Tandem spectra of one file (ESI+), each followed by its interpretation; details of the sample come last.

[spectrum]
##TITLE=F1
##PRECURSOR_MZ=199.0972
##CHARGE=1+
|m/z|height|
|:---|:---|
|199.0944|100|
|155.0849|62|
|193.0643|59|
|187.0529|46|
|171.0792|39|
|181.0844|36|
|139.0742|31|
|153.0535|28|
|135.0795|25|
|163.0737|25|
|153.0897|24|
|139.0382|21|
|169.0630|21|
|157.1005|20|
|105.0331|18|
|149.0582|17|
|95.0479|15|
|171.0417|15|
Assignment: By mass alone: 157.1005 C12H13+, 155.0849 C12H11+, 139.0382 C7H7O3+, 135.0795 C9H11O+. Retention time: 929 s.

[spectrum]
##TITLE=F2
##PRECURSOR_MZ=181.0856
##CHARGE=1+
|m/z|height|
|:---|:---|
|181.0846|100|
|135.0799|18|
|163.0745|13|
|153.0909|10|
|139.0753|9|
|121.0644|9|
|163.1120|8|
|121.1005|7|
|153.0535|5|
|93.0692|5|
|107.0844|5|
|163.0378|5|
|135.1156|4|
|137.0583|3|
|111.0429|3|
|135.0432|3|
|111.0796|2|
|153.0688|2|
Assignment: Neutral losses: H2O to 163.0745, CO to 153.0909, C2H2O to 139.0753, CH2O2 to 135.0799. Likely formula C10H12O3 ([M+H]+, ion C10H13O3+). Retention time: 918 s.

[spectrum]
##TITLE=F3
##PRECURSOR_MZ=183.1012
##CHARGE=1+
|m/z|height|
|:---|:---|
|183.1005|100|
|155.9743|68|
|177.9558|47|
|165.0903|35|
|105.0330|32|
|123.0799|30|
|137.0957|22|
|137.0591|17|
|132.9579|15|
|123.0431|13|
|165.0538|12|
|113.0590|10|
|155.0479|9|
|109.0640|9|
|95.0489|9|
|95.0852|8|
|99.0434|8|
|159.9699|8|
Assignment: Neutral losses: H2O to 165.0903, CH2O2 to 137.0957, C2H6O to 137.0591, C2H4O2 to 123.0799. Likely formula C10H14O3 ([M+H]+, ion C10H15O3+). Retention time: 915 s.

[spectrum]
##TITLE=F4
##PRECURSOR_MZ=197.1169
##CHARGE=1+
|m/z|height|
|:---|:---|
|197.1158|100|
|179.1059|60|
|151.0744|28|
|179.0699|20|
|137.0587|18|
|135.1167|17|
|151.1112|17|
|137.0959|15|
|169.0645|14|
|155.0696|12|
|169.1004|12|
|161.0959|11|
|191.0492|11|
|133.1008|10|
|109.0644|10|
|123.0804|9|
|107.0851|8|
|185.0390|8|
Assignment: Neutral losses: H2O to 179.1059, CH2O2 to 151.1112, C2H6O to 151.0744, C2H4O2 to 137.0959. [M+H]+ of C11H16O3; probably Loliolide, CC1(C)CC(O)CC2(C)OC(=O)C=C12 or a near isomer. Retention time: 919 s.
Structure candidates for C11H16O3 [M+H]+, most likely first: Loliolide, CC1(C)CC(O)CC2(C)OC(=O)C=C12, p=0.42; other, p=0.58

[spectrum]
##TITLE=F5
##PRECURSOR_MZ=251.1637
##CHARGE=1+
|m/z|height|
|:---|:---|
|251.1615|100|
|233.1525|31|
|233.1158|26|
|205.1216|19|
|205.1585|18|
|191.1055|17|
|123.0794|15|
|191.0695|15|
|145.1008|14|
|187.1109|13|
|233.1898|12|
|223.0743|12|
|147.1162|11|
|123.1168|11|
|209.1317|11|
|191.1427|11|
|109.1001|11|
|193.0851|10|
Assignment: Neutral losses: H2O to 233.1525, CH2O2 to 205.1585, C2H6O to 205.1216, C2H4O2 to 191.1427. By mass alone: 147.1162 C11H15+, 145.1008 C11H13+. Retention time: 908 s.

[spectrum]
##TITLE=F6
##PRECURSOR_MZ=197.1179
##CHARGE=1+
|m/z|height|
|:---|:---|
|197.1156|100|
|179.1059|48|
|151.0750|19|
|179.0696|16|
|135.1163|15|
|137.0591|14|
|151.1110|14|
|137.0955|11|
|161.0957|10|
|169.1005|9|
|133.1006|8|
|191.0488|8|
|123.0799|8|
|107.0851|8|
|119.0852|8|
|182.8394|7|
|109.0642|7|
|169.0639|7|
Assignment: Neutral losses: 2 H2O to 161.0957, C2H6O to 151.0750. By mass alone: 151.1110 C10H15O+, 151.0750 C9H11O2+, 137.0955 C9H13O+, 137.0591 C8H9O2+, 135.1163 C10H15+. Retention time: 917 s.

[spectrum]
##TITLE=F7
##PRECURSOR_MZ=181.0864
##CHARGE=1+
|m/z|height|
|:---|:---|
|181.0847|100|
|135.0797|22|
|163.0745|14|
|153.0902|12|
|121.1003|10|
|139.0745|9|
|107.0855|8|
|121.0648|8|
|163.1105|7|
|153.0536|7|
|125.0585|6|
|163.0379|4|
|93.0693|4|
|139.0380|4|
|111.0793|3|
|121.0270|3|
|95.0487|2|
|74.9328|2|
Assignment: Neutral losses: C2H4O2 to 121.0648, C2H2O3 to 107.0855. By mass alone: 153.0536 C8H9O3+, 135.0797 C9H11O+, 121.1003 C9H13+, 107.0855 C8H11+, 93.0693 C7H9+. Retention time: 932 s.

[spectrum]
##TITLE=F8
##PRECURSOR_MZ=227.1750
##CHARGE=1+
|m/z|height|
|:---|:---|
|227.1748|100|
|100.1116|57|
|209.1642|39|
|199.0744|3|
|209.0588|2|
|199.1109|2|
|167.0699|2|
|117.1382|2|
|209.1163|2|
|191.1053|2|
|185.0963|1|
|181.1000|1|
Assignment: Neutral losses: H2O to 209.1642. [M+H]+ of C12H22N2O2; best candidate, uncertain: 1,8-diazacyclotetradecane-2,7-dione, O=C1CCCCC(=O)NCCCCCCN1. Retention time: 909 s.
Structure candidates for C12H22N2O2 [M+H]+, most likely first: 1,8-diazacyclotetradecane-2,7-dione, O=C1CCCCC(=O)NCCCCCCN1, p=0.62; other, p=0.38

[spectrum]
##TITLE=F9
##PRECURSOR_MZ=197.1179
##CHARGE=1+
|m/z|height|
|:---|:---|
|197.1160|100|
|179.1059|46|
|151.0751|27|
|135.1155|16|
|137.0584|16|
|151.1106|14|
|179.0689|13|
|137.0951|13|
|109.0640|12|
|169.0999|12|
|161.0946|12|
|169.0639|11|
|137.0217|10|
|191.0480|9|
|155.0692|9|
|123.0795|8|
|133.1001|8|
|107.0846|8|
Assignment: Neutral losses: C2H6O to 151.0751. By mass alone: 151.0751 C9H11O2+, 137.0951 C9H13O+, 123.0795 C8H11O+, 109.0640 C7H9O+. Retention time: 934 s.

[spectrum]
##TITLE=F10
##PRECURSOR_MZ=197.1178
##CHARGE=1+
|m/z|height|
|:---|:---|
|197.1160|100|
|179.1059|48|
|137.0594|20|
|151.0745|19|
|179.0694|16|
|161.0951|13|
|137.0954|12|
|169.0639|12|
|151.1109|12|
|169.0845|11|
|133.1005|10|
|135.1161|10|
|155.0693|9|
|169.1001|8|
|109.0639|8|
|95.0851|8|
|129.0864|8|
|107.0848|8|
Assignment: By mass alone: 151.1109 C10H15O+, 137.0954 C9H13O+, 137.0594 C8H9O2+, 135.1161 C10H15+, 133.1005 C10H13+. Retention time: 932 s.

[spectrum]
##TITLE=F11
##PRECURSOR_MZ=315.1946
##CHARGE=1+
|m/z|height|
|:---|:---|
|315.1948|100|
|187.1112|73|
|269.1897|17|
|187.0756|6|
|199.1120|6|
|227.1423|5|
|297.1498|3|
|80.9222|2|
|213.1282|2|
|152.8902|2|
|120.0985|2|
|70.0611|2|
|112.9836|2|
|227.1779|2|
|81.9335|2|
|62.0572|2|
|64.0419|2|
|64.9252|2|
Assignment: Neutral losses: CH2O2 to 269.1897. Ion formula probably C20H27O3+. The call may need more than this one scan. Retention time: 916 s.
Structure candidates for C20H26O3 [M+H]+, most likely first: CC(C)c1ccc2c(c1)C(=O)CC1C(C)(C(=O)O)CCCC21C, p=0.11; CC(C)c1ccc2c(c1)C(=O)CC1C(C)(OC=O)CCCC21C, p=0.05; 12-Oxograndiflorenic acid, C=C1CC23CCC4C(C)(C(=O)O)CCCC4(C)C2=CC(=O)C1C3, p=0.03; other, p=0.81

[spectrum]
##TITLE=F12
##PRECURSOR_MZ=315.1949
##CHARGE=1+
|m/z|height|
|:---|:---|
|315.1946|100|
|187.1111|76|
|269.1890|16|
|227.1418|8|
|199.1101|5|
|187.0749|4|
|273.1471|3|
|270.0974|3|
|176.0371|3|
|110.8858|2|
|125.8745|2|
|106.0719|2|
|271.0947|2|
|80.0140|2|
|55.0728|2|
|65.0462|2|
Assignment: Neutral losses: CH2O2 to 269.1890. [M+H]+ of C20H26O3; best candidate, uncertain: CC(C)c1ccc2c(c1)C(=O)CC1C(C)(C(=O)O)CCCC21C. Retention time: 914 s.
Structure candidates for C20H26O3 [M+H]+, most likely first: CC(C)c1ccc2c(c1)C(=O)CC1C(C)(C(=O)O)CCCC21C, p=0.57; CC(C)c1ccc2c(c1)C(=O)CC1C(C)(OC=O)CCCC21C, p=0.09; CC(C)c1cc2c(cc1O)C1(C)CCCC3(C)C(=O)OC(C2)C31, p=0.05; CC(C)c1ccc2c(c1)C(=O)CC1(C)C(C(=O)O)CCCC21C, p=0.04; other, p=0.25

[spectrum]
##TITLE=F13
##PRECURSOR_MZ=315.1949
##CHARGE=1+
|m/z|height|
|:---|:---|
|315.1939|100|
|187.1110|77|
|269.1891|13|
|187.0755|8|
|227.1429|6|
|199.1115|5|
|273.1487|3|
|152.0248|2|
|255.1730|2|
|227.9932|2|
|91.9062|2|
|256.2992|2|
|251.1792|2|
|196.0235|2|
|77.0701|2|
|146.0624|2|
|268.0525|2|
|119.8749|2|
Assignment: Neutral losses: CH2O2 to 269.1891. [M+H]+ of C20H26O3; best candidate, uncertain: CC(C)c1ccc2c(c1)C(=O)CC1C(C)(C(=O)O)CCCC21C. Class: Prenol lipids. Retention time: 927 s.
Structure candidates for C20H26O3 [M+H]+, most likely first: CC(C)c1ccc2c(c1)C(=O)CC1C(C)(C(=O)O)CCCC21C, p=0.57; CC(C)c1ccc2c(c1)C(=O)CC1C(C)(OC=O)CCCC21C, p=0.09; CC(C)c1cc2c(cc1O)C1(C)CCCC3(C)C(=O)OC(C2)C31, p=0.05; CC(C)c1ccc2c(c1)C(=O)CC1(C)C(C(=O)O)CCCC21C, p=0.04; other, p=0.25

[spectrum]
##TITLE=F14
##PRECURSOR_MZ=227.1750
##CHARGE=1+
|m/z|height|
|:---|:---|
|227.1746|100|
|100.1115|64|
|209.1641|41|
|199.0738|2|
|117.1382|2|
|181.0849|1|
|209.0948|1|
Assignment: Neutral losses: H2O to 209.1641. [M+H]+ of C12H22N2O2; best candidate, uncertain: 1,8-diazacyclotetradecane-2,7-dione, O=C1CCCCC(=O)NCCCCCCN1. Retention time: 924 s.
Structure candidates for C12H22N2O2 [M+H]+, most likely first: 1,8-diazacyclotetradecane-2,7-dione, O=C1CCCCC(=O)NCCCCCCN1, p=0.63; other, p=0.37

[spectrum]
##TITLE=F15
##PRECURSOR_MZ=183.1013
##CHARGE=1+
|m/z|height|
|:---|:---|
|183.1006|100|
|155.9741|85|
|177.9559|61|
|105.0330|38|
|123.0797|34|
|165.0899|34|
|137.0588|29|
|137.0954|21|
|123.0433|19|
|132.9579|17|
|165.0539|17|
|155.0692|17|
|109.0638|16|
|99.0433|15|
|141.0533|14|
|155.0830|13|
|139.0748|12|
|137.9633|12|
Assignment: Neutral losses: H2O to 165.0899, CH2O2 to 137.0954, C2H6O to 137.0588, C2H4O2 to 123.0797. Likely formula C10H14O3 ([M+H]+, ion C10H15O3+). Retention time: 920 s.

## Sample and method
Source given for the study: environmental samples
Instrument: LTQ Orbitrap Elite
Material: sea spray aerosol on filter
Study: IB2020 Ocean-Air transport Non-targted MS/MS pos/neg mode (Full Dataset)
